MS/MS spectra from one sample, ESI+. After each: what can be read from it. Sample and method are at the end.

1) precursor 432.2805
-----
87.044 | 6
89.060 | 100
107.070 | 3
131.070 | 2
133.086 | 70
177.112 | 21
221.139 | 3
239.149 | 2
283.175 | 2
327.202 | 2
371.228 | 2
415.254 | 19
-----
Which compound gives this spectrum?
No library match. Formula: undetermined. Small ions: 89.060 C4H9O2+, 87.044 C4H7O2+. tR 3.8 min.

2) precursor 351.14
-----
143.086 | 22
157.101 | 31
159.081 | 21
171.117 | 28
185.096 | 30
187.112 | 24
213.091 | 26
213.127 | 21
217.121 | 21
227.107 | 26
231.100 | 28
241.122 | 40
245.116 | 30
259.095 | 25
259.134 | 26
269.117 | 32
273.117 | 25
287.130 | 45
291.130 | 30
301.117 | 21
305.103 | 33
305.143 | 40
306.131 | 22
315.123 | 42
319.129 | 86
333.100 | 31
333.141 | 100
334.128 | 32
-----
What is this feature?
Likely calcium adduct ion: CaC18H28O2Cl+. tR 3.8 min.

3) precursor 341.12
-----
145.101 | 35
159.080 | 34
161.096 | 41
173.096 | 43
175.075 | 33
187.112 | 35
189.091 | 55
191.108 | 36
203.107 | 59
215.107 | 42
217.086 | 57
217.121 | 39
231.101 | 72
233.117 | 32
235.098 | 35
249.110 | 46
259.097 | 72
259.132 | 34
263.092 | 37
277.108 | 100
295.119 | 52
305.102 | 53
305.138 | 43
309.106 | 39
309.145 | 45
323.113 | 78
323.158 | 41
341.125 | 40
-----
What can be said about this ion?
Likely calcium adduct ion: CaC14H25N2O3S+. tR 3.8 min.

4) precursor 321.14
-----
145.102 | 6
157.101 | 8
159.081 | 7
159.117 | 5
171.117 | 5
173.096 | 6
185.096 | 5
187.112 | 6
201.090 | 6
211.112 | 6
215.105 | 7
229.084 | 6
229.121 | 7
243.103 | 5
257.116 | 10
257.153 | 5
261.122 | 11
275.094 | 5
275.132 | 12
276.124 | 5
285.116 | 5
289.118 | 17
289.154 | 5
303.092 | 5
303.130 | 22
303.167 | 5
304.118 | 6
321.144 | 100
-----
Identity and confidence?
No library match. Formula: undetermined. tR 3.8 min.

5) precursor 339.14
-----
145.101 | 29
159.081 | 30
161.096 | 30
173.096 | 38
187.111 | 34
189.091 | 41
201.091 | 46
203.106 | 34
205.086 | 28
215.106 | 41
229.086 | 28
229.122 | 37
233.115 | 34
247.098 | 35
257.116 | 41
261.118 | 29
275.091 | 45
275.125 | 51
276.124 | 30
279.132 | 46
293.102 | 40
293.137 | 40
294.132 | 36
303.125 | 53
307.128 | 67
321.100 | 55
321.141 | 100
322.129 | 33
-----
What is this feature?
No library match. Formula: undetermined. Small ions: 145.101 C11H13+. tR 3.9 min.

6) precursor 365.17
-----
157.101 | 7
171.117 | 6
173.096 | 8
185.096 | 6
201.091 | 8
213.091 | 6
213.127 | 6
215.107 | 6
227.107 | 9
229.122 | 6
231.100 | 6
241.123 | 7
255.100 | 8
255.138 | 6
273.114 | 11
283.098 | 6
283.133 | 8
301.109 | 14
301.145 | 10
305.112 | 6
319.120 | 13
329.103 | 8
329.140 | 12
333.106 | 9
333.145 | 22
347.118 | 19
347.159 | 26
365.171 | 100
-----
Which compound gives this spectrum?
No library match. Formula: undetermined. Small ions: 171.117 C13H15+. tR 3.9 min.

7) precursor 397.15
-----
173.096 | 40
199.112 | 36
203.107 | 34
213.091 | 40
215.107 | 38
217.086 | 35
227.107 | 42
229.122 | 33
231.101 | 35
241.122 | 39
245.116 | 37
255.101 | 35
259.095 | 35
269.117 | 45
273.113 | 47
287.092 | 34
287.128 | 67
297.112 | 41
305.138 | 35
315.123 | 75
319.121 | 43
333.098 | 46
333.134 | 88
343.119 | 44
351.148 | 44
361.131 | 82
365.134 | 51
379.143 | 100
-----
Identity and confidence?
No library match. Formula: undetermined. tR 3.9 min.

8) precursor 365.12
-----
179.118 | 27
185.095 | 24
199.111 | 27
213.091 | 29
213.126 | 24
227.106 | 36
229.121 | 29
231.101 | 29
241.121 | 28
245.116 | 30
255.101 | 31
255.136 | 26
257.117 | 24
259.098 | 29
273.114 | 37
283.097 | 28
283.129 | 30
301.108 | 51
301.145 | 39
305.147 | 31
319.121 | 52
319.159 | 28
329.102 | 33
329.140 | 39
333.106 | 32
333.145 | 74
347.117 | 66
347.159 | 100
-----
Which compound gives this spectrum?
Likely calcium adduct ion: CaC16H25N2O3S+. tR 3.9 min.

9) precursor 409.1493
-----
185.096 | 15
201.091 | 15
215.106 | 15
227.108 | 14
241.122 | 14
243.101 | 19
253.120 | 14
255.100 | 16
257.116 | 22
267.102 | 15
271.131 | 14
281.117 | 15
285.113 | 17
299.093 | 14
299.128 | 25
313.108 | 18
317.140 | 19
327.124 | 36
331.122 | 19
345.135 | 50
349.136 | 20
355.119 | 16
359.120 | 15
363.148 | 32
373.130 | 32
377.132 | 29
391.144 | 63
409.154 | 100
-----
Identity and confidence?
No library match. Formula: undetermined. tR 3.9 min.

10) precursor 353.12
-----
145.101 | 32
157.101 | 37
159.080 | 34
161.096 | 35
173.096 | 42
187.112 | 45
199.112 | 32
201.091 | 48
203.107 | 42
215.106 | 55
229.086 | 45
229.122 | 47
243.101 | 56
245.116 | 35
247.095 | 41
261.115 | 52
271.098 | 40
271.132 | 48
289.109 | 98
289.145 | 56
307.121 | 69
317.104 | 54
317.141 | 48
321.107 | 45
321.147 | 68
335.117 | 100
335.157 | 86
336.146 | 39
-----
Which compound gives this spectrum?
Likely calcium adduct ion: CaC15H25N2O3S+. tR 3.9 min.

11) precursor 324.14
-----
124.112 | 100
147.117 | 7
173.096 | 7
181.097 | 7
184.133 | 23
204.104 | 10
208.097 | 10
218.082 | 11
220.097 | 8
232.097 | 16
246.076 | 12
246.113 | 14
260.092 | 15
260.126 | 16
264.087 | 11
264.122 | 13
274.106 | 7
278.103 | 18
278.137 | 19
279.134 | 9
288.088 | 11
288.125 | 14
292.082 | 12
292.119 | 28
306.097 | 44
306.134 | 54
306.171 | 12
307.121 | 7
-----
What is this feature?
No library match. Formula: undetermined. Small ions: 147.117 C11H15+, 124.112 C8H14N+. tR 4.0 min.

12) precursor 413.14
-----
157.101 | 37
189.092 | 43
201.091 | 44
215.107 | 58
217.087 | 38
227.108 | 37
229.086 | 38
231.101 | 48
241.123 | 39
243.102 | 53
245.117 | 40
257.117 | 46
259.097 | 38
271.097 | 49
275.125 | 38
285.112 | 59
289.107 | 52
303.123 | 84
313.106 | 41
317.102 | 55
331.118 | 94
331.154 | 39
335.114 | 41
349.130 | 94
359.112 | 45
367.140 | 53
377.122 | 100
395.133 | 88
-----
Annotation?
Likely calcium adduct ion: CaC14H31NO8S+. This scan alone may not settle the call. tR 4.0 min.

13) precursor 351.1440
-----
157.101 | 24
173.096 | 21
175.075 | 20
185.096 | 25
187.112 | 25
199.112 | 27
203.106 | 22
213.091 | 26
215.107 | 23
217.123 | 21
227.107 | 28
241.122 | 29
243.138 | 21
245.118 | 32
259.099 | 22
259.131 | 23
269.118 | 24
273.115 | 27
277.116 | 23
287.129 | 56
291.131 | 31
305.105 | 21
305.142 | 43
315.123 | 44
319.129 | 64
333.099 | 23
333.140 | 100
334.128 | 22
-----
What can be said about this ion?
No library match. Formula: undetermined. tR 4.0 min.

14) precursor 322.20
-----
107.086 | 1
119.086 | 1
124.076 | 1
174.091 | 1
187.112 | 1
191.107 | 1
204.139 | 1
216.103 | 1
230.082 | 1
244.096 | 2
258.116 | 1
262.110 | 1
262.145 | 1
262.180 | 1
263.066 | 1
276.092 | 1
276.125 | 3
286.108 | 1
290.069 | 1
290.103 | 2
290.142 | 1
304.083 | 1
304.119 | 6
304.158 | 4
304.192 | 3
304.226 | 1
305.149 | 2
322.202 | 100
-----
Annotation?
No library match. Formula: undetermined. Small ions: 124.076 C7H10NO+, 119.086 C9H11+, 107.086 C8H11+. tR 4.0 min.

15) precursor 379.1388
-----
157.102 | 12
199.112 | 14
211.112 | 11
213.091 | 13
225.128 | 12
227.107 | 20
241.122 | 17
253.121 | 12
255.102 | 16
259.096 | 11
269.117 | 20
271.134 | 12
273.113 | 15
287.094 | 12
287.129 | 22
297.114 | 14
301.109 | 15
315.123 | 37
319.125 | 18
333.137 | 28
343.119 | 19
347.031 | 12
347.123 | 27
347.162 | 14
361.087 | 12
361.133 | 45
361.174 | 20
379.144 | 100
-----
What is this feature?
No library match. Formula: undetermined. tR 4.0 min.

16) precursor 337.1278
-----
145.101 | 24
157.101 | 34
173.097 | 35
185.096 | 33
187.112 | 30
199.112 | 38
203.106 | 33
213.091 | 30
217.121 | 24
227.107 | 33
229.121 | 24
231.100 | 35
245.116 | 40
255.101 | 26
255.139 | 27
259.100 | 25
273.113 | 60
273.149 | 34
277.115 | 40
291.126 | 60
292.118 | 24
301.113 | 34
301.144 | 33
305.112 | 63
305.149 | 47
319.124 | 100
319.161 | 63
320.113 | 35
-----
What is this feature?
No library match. Formula: undetermined. Small ions: 145.101 C11H13+. tR 4.0 min.

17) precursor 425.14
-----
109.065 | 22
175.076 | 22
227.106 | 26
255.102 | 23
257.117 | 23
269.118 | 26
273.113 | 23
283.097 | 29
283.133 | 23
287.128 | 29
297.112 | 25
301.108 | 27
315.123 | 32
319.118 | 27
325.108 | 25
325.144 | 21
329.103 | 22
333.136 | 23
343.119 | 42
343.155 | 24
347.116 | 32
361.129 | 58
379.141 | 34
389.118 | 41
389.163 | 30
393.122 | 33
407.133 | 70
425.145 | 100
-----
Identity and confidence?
Likely calcium adduct ion: CaC15H31NO8S+. tR 4.0 min.

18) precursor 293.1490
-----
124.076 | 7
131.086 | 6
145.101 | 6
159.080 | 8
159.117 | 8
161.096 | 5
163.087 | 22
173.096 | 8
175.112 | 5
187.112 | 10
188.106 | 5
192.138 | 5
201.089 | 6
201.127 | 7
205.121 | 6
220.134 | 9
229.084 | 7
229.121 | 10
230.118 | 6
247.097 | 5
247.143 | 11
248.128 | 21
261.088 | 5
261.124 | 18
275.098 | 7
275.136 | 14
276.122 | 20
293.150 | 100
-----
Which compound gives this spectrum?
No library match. Formula: undetermined. Small ions: 159.117 C12H15+, 145.101 C11H13+, 131.086 C10H11+, 124.076 C7H10NO+. tR 4.0 min.

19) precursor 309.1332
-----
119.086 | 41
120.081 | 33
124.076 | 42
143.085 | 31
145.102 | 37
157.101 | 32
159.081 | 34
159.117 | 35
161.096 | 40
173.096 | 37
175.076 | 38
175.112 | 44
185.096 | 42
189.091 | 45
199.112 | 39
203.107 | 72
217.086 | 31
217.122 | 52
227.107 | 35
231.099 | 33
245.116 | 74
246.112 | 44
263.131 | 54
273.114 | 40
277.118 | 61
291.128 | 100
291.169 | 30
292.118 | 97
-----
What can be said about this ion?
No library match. Formula: undetermined. Small ions: 159.117 C12H15+, 145.102 C11H13+, 143.085 C11H11+, 120.081 C8H10N+, 119.086 C9H11+. tR 4.1 min.

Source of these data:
Source given for the study: environmental samples
Instrument: Q Exactive
Preparation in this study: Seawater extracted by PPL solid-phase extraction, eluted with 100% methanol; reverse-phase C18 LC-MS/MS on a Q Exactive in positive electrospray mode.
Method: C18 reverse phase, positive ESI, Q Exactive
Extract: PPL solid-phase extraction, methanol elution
Material: seawater dissolved organic matter
Title: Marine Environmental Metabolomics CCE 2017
